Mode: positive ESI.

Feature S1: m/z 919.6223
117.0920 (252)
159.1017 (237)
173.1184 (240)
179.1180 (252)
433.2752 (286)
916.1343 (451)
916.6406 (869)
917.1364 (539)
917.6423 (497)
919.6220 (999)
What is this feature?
Fragments with one fitting formula: 117.0920 C6H13O2+. RT = 8.8 min

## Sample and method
Organism: Cyanobacteria
Mass spectrometer: maXis
Study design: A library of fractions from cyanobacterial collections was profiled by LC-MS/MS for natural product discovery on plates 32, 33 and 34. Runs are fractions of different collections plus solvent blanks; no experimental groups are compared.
Data set: Cyanobacteria Plate 32 33 34
